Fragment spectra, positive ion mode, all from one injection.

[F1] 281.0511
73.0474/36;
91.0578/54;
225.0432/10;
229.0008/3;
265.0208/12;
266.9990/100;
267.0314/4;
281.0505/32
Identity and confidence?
Likely siloxane background ion. Observed at 1.9 min.

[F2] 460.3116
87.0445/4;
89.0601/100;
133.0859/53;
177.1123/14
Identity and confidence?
Tentatively PEG-10EO, CCOCCOCCOCCOCCOCCOCCOCCOCCOCCO (C20H42O10, [M+NH4]+). Class: Organooxygen compounds. Observed at 2.0 min.
Possible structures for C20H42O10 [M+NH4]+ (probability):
- PEG-10EO, CCOCCOCCOCCOCCOCCOCCOCCOCCOCCO 0.54
- none of these 0.46
Fragment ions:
- 177.1123: C8H17O4+
- 133.0859: C6H13O3+
- 89.0601: C4H9O2+
- 87.0445: C4H7O2+

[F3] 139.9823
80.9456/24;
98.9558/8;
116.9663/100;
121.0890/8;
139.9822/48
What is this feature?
Likely inorganic or metal-containing ion. Observed at 1.9 min.

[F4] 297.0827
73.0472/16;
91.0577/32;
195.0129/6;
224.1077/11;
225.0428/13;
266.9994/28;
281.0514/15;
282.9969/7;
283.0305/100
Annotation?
Probably not a sample metabolite as such: iron adduct ion, FeC10H25O4S+. Observed at 1.9 min.

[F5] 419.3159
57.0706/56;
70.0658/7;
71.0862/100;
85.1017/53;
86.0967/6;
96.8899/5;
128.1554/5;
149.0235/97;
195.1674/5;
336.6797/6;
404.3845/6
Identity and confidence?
C26H43O4+; most likely C26H42O4 as [M+H]+. No structure assigned. Observed at 1.9 min.
Possible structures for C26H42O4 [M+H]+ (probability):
- Diisononyl phthalate, CC(C)CCCCCCOC(=O)c1ccccc1C(=O)OCCCCCCC(C)C 0.30
- Bis(3,5,5-trimethylhexyl) phthalate, CC(CCOC(=O)c1ccccc1C(=O)OCCC(C)CC(C)(C)C)CC(C)(C)C 0.05
- bis(2,4-dimethylheptyl) benzene-1,2-dicarboxylate, CCCC(C)CC(C)COC(=O)c1ccccc1C(=O)OCC(C)CC(C)CCC 0.03
- none of these 0.62
Fragment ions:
- 149.0235: C8H5O3+
- 85.1017: C6H13+
- 71.0862: C5H11+
- 57.0706: C4H9+

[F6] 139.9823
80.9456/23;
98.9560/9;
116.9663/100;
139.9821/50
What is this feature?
Likely inorganic or metal-containing ion. Observed at 2.0 min.

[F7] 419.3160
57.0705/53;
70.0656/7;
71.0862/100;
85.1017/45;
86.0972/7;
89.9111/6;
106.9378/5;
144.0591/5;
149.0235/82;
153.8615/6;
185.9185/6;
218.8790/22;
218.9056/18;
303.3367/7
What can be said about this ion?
C26H43O4+; most likely C26H42O4 as [M+H]+. No structure assigned. Observed at 1.7 min.
Possible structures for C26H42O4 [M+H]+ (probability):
- Diisononyl phthalate, CC(C)CCCCCCOC(=O)c1ccccc1C(=O)OCCCCCCC(C)C 0.30
- Bis(3,5,5-trimethylhexyl) phthalate, CC(CCOC(=O)c1ccccc1C(=O)OCCC(C)CC(C)(C)C)CC(C)(C)C 0.05
- bis(2,4-dimethylheptyl) benzene-1,2-dicarboxylate, CCCC(C)CC(C)COC(=O)c1ccccc1C(=O)OCC(C)CC(C)CCC 0.03
- none of these 0.62
Fragment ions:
- 149.0235: C8H5O3+
- 85.1017: C6H13+
- 71.0862: C5H11+
- 57.0705: C4H9+

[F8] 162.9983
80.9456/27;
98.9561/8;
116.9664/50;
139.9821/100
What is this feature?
Likely inorganic or metal-containing ion. Observed at 1.7 min.

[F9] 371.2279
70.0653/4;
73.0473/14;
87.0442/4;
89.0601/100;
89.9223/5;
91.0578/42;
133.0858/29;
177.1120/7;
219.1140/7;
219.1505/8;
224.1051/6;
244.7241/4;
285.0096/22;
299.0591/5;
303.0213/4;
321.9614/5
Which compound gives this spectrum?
Best ion formula, uncertain: C16H35O9+. Another ion of the same compound would help confirm this. Observed at 1.6 min.
Fragment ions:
- 177.1120: C8H17O4+ loss of C8H18O5
- 133.0858: C6H13O3+
- 89.0601: C4H9O2+
- 87.0442: C4H7O2+

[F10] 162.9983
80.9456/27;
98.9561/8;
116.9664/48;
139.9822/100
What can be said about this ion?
Likely inorganic or metal-containing ion. Observed at 1.8 min.

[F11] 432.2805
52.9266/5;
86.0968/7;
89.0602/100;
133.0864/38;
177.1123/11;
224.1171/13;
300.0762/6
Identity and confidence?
Likely Nonaethylene glycol, OCCOCCOCCOCCOCCOCCOCCOCCOCCO (C18H38O10, [M+NH4]+). Class: Organooxygen compounds. Observed at 1.8 min.
Possible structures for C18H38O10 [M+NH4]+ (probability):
- Nonaethylene glycol, OCCOCCOCCOCCOCCOCCOCCOCCOCCO 0.85
- none of these 0.15
Fragment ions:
- 177.1123: C8H17O4+ (*CCOCCOCCOCCO)
- 133.0864: C6H13O3+ (*CCOCCOCCO)
- 89.0602: C4H9O2+ (*CCOCCO)

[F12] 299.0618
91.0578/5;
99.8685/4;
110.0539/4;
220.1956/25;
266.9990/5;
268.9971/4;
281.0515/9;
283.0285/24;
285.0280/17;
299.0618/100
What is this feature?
Likely metal adduct ion. Observed at 1.7 min.

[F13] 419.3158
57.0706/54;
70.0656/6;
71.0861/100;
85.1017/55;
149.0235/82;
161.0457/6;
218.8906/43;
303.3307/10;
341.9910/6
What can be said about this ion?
C26H43O4+; most likely C26H42O4 as [M+H]+. No structure assigned. Class: Benzene and substituted derivatives. Observed at 1.6 min.
Possible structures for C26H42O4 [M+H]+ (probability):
- Diisononyl phthalate, CC(C)CCCCCCOC(=O)c1ccccc1C(=O)OCCCCCCC(C)C 0.30
- Bis(3,5,5-trimethylhexyl) phthalate, CC(CCOC(=O)c1ccccc1C(=O)OCCC(C)CC(C)(C)C)CC(C)(C)C 0.05
- bis(2,4-dimethylheptyl) benzene-1,2-dicarboxylate, CCCC(C)CC(C)COC(=O)c1ccccc1C(=O)OCC(C)CC(C)CCC 0.03
- none of these 0.62
Fragment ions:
- 149.0235: C8H5O3+
- 85.1017: C6H13+
- 71.0861: C5H11+
- 57.0706: C4H9+

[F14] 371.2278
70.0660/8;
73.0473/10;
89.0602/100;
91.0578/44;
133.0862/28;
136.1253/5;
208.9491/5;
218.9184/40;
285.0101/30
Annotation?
Tentatively Octaethylene glycol, OCCOCCOCCOCCOCCOCCOCCOCCO (C16H34O9, [M+H]+). A better scan would help confirm this. Observed at 1.8 min.
Possible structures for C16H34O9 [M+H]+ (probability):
- Octaethylene glycol, OCCOCCOCCOCCOCCOCCOCCOCCO 0.62
- none of these 0.38
Fragment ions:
- 133.0862: C6H13O3+
- 89.0602: C4H9O2+

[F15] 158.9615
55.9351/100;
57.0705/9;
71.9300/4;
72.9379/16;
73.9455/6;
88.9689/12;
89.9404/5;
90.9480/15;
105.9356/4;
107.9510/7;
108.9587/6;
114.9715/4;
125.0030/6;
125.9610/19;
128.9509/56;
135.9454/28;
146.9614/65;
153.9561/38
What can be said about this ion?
Likely inorganic or metal-containing ion. Observed at 1.8 min.

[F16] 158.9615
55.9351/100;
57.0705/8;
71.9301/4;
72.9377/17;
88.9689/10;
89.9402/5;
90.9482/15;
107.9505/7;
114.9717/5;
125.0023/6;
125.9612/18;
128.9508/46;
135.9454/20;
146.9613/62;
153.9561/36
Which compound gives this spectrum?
Likely inorganic or metal-containing ion. Observed at 1.7 min.

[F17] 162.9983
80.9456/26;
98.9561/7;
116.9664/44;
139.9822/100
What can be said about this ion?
Likely inorganic or metal-containing ion. Observed at 1.8 min.

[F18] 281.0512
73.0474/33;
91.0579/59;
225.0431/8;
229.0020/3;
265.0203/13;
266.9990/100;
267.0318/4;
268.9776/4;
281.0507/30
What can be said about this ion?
Likely siloxane background ion. Observed at 1.8 min.

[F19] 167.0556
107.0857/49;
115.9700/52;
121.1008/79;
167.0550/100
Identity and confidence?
Likely inorganic or metal-containing ion. A better scan would help confirm this. Observed at 1.8 min.

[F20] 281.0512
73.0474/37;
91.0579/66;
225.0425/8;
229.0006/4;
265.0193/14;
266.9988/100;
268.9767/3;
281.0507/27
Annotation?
Likely siloxane background ion. Observed at 2.0 min.

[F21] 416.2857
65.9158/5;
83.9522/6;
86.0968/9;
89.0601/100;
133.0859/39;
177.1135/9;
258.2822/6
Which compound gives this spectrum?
C18H42NO9+; most likely C18H38O9 as [M+NH4]+. No structure assigned. Observed at 1.7 min.
Possible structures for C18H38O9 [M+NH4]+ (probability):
- 3,6,9,12,15,18,21,24-octaoxahexacosan-1-ol, CCOCCOCCOCCOCCOCCOCCOCCOCCO 0.41
- none of these 0.59
Fragment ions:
- 177.1135: C8H17O4+
- 133.0859: C6H13O3+
- 89.0601: C4H9O2+

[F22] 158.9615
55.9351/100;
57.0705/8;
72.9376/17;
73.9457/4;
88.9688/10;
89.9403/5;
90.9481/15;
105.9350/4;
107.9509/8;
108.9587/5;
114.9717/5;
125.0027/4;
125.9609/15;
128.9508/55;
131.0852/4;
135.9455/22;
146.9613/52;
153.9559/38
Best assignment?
Likely inorganic or metal-containing ion. Observed at 1.8 min.

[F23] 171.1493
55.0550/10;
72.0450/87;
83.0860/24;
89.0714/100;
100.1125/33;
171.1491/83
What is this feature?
C9H19N2O+; most likely C9H18N2O as [M+H]+. No structure assigned. Observed at 1.8 min.
Possible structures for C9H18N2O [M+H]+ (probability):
- 3-Cyclohexyl-1,1-dimethylurea, CN(C)C(=O)NC1CCCCC1 0.28
- none of these 0.72
Fragment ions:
- 171.1491: C9H19N2O+ (precursor)
- 100.1125: C6H14N+ loss of C3H5NO
- 89.0714: C3H9N2O+ loss of C6H10
- 83.0860: C6H11+ loss of C3H8N2O
- 72.0450: C3H6NO+ loss of C6H13N
- 55.0550: C4H7+ loss of C5H12N2O

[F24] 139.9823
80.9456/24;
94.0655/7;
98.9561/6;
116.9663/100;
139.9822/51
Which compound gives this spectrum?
Likely inorganic or metal-containing ion. Observed at 1.7 min.

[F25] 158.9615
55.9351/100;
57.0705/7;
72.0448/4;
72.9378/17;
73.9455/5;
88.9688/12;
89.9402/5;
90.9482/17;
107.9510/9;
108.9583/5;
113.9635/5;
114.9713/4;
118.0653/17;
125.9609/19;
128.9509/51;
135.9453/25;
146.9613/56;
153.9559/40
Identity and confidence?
Likely inorganic or metal-containing ion. Observed at 2.0 min.

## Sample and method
The study covers: Botrytis cinerea, Bacillus subtilis
Instrument: Q Exactive HF
Preparation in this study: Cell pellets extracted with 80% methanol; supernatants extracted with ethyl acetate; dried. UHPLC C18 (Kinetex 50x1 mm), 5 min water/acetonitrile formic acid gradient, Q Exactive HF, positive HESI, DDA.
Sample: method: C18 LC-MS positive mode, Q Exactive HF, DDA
Data set: Botrytis-Bacillus - Interaction
Keywords: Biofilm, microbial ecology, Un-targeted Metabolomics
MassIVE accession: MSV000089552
